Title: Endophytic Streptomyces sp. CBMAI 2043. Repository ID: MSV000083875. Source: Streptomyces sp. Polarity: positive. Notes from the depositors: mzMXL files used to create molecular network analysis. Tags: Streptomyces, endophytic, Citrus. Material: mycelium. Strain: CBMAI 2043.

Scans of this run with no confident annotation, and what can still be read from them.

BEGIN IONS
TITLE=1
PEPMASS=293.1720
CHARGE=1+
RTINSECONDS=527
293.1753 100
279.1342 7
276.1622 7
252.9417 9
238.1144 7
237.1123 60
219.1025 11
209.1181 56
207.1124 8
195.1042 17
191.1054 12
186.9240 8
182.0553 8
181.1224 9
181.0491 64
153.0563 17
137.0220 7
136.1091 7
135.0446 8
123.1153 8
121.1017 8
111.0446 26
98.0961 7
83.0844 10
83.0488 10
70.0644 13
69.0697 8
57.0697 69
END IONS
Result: Neutral losses: C4H8 to 237.1123. Small ions: 121.1017 C9H13+, 111.0446 C6H7O2+, 98.0961 C6H12N+, 70.0644 C4H8N+, 69.0697 C5H9+, 57.0697 C4H9+. Often a marker: 70.0644 (proline immonium); isomers are possible. Formula: undetermined. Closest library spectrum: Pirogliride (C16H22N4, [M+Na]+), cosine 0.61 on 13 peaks; too weak to name it.

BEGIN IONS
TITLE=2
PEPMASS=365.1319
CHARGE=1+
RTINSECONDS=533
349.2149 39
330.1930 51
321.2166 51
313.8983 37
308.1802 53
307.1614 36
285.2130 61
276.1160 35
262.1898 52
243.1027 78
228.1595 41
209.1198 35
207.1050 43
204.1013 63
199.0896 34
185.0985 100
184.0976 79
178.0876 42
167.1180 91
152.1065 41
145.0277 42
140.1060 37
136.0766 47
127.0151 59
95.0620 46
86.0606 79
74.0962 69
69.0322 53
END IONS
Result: Best ion formula, uncertain: C20H22NaO5+. A better scan would help confirm this. Some main peaks are unassigned, so the spectrum may be mixed.

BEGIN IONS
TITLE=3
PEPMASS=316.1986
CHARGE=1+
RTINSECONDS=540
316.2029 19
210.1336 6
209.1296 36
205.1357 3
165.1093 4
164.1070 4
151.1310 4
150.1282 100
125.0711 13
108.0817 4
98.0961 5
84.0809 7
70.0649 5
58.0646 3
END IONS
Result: Small ions: 150.1282 C10H16N+, 125.0711 C6H9N2O+, 84.0809 C5H10N+. Ranked ion formulas (unconfirmed): C18H26N3O2+ (score 0.21, explains 73%). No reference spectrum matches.

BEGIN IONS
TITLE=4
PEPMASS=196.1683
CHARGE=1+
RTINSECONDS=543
196.1707 5 C12H22NO+ (precursor)
179.1183 2
140.1348 3
139.1310 23
138.9637 2
138.1279 100 C9H16N+
137.0829 3
128.0688 2
123.1032 3
122.1027 6
121.1015 64 C9H13+
116.9765 33
113.9632 13
113.0943 4
106.9921 20
105.0695 3
98.9847 3
96.0806 6 C6H10N+
94.0716 3
93.0696 14 C7H9+
82.0647 10 C5H8N+
81.0697 4
79.0533 3
72.9868 11
72.9373 13
63.0020 3
60.0519 5
59.0487 73 C3H7O+
END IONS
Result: C12H22NO+; most likely C12H21NO as [M+H]+. No structure assigned.

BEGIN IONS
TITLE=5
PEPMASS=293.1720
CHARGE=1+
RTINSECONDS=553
293.1740 100 C17H25O4+ (precursor)
279.1742 5
276.1695 13
238.1134 10
237.1142 30
236.1318 5
221.1086 5
220.1236 6
219.1003 9
214.9191 7
210.1221 12
209.1179 62 C12H17O3+
195.1013 8 C11H15O3+
191.1060 12 C12H15O2+
186.9250 4
182.0540 7
181.1222 11 C11H17O2+
181.0502 46 C9H9O4+
163.1116 5 C11H15O+
163.0400 7 C9H7O3+
153.0555 38 C8H9O3+
147.1144 5
139.0399 4 C7H7O3+
136.1128 7
125.0218 6
111.0443 12 C6H7O2+
84.9591 5
57.0696 50 C4H9+
END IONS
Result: Best ion formula, uncertain: C17H25O4+. A better scan would help confirm this.

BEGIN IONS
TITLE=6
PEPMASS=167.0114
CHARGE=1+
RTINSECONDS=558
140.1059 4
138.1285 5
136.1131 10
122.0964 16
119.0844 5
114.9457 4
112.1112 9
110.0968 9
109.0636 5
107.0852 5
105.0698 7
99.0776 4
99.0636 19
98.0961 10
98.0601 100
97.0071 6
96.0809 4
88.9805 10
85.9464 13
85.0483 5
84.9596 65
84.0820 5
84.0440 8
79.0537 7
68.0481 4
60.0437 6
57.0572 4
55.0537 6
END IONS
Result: Reads as inorganic or metal-containing ion. A better scan would help confirm this.

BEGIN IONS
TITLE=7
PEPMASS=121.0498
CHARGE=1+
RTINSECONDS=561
121.0505 100 C5H5N4+ (precursor)
109.0878 8
108.0806 6
107.0837 2
106.0642 3
95.0866 1
95.0399 3
94.0672 3
94.0399 41 C4H4N3+
93.0710 1
93.0544 1
88.0225 2
83.0518 1
81.0689 2
80.0768 1
80.0497 4
79.0533 4
79.0170 1
69.0698 1
68.0479 3
67.0538 2
67.0291 11 C3H3N2+
65.0388 3
56.9645 14
55.0521 2
53.0389 2
END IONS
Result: C5H5N4+; most likely C5H4N4 as [M+H]+. No structure assigned. A better scan would help confirm this.
Chance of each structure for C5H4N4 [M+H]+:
  Purine, c1ncc2nc[nH]c2n1: 0.34
  1H-pyrrolo[2,3-d]imidazol-5-imine, N=C1C=c2[nH]cnc2=N1: 0.05
  2-(1H-azirin-2-yl)-1,3,5-triazine, C1=C(c2ncncn2)N1: 0.04
  2,4,7,8-tetrazabicyclo[4.2.1]nona-1(8),2,4,6(9)-tetraene, C1=NC=Nc2cc1[nH]n2: 0.03
  something else: 0.54

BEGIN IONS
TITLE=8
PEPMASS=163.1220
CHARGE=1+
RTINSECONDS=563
163.1237 86 C10H15N2+ (precursor)
148.1015 5
147.0995 21
146.0969 100 C10H12N+
144.0822 4
136.1123 3
136.0752 3
131.0718 21
124.1132 3
122.0965 9 C8H12N+
122.0555 4
121.1012 4
120.0691 14 C7H8N2+•
119.0599 5 C7H7N2+
117.0570 4
109.0263 3
106.0648 4
105.0702 4
105.0334 10
94.0669 5
93.0692 3
84.9595 12
82.0634 3
82.0147 3
80.0492 13 C5H6N+
58.0645 7 C3H8N+
55.0547 3
54.0322 3
END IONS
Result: C10H15N2+; most likely C10H14N2 as [M+H]+. No structure assigned.

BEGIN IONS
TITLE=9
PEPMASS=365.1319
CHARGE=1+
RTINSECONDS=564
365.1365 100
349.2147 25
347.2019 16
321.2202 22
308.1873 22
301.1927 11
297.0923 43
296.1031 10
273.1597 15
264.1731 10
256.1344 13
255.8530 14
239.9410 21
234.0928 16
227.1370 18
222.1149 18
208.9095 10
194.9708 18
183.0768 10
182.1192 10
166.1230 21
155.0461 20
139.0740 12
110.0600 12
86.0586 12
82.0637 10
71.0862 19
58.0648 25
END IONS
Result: Small ions: 166.1230 C10H16NO+, 71.0862 C5H11+, 58.0648 C3H8N+. Formula: undetermined. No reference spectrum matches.

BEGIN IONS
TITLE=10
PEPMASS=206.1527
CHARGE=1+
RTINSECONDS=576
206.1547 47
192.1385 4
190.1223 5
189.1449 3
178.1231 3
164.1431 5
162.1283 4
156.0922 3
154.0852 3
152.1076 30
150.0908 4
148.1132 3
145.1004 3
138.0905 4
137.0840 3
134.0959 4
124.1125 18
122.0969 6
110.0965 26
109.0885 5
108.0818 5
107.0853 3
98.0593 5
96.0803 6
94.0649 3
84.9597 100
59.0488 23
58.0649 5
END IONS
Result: C13H20NO+; most likely C13H19NO as [M+H]+. No structure assigned.

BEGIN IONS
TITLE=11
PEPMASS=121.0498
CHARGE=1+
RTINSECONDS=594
121.0511 100 C5H5N4+ (precursor)
109.0872 3
108.0782 2
107.0735 6
106.0647 5
96.0797 1
95.0442 1
94.0641 3
94.0400 35 C4H4N3+
93.0678 1
92.0501 1
91.0526 2
84.9591 1
79.0543 3
79.0168 3
78.0331 2
77.0378 2
77.0135 1
69.0697 1
68.0479 4
67.9280 1
67.0548 3
67.0305 3
61.0059 2
58.0643 3
56.9637 8
55.0541 1
52.0179 1 C3H2N+
END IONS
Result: Tentatively Purine, c1ncc2nc[nH]c2n1 (C5H4N4, [M+H]+). A better scan would help confirm this.
Chance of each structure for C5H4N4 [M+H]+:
  Purine, c1ncc2nc[nH]c2n1: 0.67
  2-(1H-azirin-2-yl)-1,3,5-triazine, C1=C(c2ncncn2)N1: 0.05
  1H-pyrrolo[2,3-d]imidazol-5-imine, N=C1C=c2[nH]cnc2=N1: 0.05
  2,4,7,8-tetrazabicyclo[4.2.1]nona-1(8),2,4,6(9)-tetraene, C1=NC=Nc2cc1[nH]n2: 0.03
  something else: 0.20

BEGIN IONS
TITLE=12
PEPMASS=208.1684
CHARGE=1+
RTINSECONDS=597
208.1702 9 C13H22NO+ (precursor)
192.1393 6 C12H18NO+
168.1380 5 C10H18NO+
164.1420 6
154.1227 4
153.1104 8
152.1075 97 C9H14NO+
150.1275 17 C10H16N+
138.0913 10 C8H12NO+
137.0837 11 C8H11NO+•
135.1049 7
134.0970 6 C9H12N+
124.1125 45 C8H14N+
112.1125 4 C7H14N+
111.0813 10 C7H11O+
110.0962 23 C7H12N+
109.0873 5
108.0813 7 C7H10N+
107.0852 5 C8H11+
105.0700 4 C8H9+
96.0805 9 C6H10N+
94.0651 6 C6H8N+
93.0687 4
85.9625 4
84.9596 100
59.0487 49 C3H7O+
58.0648 8 C3H8N+
57.0339 4 C3H5O+
END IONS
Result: C13H22NO+; most likely C13H21NO as [M+H]+. No structure assigned.

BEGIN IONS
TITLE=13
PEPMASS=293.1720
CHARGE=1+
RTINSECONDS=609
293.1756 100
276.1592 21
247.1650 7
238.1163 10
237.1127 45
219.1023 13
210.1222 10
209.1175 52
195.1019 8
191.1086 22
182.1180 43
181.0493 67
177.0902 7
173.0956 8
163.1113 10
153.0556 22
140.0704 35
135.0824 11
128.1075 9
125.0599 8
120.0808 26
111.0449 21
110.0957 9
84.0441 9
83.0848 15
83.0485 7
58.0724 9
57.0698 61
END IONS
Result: Neutral losses: C4H8 to 237.1127. Small ions: 128.1075 C7H14NO+, 125.0599 C7H9O2+, 120.0808 C8H10N+, 111.0449 C6H7O2+, 110.0957 C7H12N+, 84.0441 C4H6NO+, 83.0848 C6H11+, 57.0698 C4H9+. Often a marker: 120.0808 (phenylalanine immonium); isomers are possible. Formula: undetermined. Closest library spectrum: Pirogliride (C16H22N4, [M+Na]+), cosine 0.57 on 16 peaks; too weak to name it.

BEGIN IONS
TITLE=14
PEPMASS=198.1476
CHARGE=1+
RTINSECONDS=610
198.1501 19 C11H20NO2+ (precursor)
181.1413 4
180.1382 16 C11H18NO+
158.0040 3
142.1107 4
141.1106 13
140.1070 100 C8H14NO+
138.1260 5
125.0008 3
124.0818 5
123.1013 4
123.0811 15 C8H11O+
122.0969 19 C8H12N+
116.9761 43
106.9928 13
99.1003 4
98.0962 18 C6H12N+
97.9673 6
97.1017 5 C7H13+
95.0492 4
88.9820 5
84.0438 13 C4H6NO+
83.0486 5 C5H7O+
72.9855 7
63.0010 5
59.0485 43 C3H7O+
58.0647 38 C3H8N+
55.0538 5 C4H7+
END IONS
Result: C11H20NO2+; most likely C11H19NO2 as [M+H]+. No structure assigned.

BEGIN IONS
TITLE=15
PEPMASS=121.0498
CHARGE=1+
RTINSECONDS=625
121.0512 100 C5H5N4+ (precursor)
110.0831 1
109.0894 3
108.0809 4
108.0636 2
107.0718 7
106.0643 1
103.0529 1
95.0456 1
94.0642 2
94.0404 35 C4H4N3+
91.0546 1
80.0490 1
79.0551 3
77.0378 2
69.0437 1
68.0477 1
68.0335 1
67.0536 3
67.0286 9 C3H3N2+
65.0392 2
56.9641 11
55.0552 1
53.0370 1
52.0192 1
END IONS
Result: C5H5N4+; most likely C5H4N4 as [M+H]+. No structure assigned. The call may need more than this one scan.
Chance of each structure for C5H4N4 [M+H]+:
  Purine, c1ncc2nc[nH]c2n1: 0.51
  something else: 0.49

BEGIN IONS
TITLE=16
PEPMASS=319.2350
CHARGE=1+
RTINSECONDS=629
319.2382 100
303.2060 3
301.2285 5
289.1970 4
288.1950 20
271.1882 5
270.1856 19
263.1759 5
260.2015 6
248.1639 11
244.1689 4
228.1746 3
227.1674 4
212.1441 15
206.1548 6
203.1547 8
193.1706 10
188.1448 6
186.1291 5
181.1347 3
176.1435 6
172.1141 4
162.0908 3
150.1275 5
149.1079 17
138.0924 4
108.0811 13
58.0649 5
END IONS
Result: Neutral losses: H2O to 301.2285, CH5N to 288.1950, C4H8 to 263.1759, C3H9NO2 to 228.1746. Ranked ion formulas (unconfirmed): C19H31N2O2+ (score 0.85, explains 78%). If right, neutral C19H30N2O2, [M+H]+. If C19H31N2O2+: main product ions: 303.2060 C18H27N2O2+, 301.2285 C19H29N2O+, 288.1950 C18H26NO2+, 270.1856 C18H24NO+, 263.1759 C15H23N2O2+, 260.2015 C17H26NO+, 248.1639 C15H22NO2+, 244.1689 C16H22NO+, 228.1746 C16H22N+, 206.1548 C13H20NO+, 203.1547 C13H19N2+, 193.1706 C12H21N2+, 176.1435 C12H18N+, 162.0908 C10H12NO+, 150.1275 C10H16N+, 149.1079 C9H13N2+, 138.0924 C8H12NO+, 108.0811 C7H10N+, 58.0649 C3H8N+. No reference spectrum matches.

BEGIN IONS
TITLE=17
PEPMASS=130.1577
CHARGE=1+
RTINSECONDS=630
130.1589 31 C8H20N+ (precursor)
124.9583 2
123.9633 3
122.9645 20
121.9663 3
113.9632 6
108.9581 4
106.0660 5
105.0697 3
95.9541 2
93.0680 5
91.0543 20
87.0042 9
86.0586 4
82.9951 4
81.9374 6
77.9980 4
74.0961 23 C4H12N+
72.9372 4
68.0122 2
65.0364 3
58.0724 4
57.0696 100 C4H9+
56.0486 5
51.9393 2
END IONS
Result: Best ion formula, uncertain: C8H20N+.

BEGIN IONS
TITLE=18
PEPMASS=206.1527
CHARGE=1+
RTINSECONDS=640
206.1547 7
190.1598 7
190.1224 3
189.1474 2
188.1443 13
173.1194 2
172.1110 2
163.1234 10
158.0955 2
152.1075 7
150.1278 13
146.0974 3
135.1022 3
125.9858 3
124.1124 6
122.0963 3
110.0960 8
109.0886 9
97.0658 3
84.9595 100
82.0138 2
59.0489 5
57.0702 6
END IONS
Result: C13H20NO+; most likely C13H19NO as [M+H]+. No structure assigned. Some main peaks are unassigned, so the spectrum may be mixed.

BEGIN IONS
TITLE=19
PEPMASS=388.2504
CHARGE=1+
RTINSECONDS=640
388.2556 5 C16H38NO9+ (precursor)
372.2360 7
371.1930 4
355.2379 9
333.2185 5
331.4060 4
331.1981 7
316.1749 12
314.1472 4
301.1147 5
300.1378 4
297.1990 4
245.1570 6
238.1449 5
222.1796 5
220.1328 4
207.1045 6
177.1137 8
175.0952 4
152.1079 6 C9H14NO+
150.1261 11
134.0894 19
133.0855 47 C6H13O3+ (piece *CCOCCOCCO)
115.0395 4 C5H7O3+
113.1050 4
90.0648 4
89.0598 100 C4H9O2+ (piece *CCOCCO)
73.0643 12 C4H9O+
END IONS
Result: [M+NH4]+ of C16H34O9, probably Octaethylene glycol, OCCOCCOCCOCCOCCOCCOCCOCCO. Likely class: Organooxygen compounds. A better scan would help confirm this.
Chance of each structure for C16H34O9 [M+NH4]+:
  Octaethylene glycol, OCCOCCOCCOCCOCCOCCOCCOCCO: 0.85
  something else: 0.15
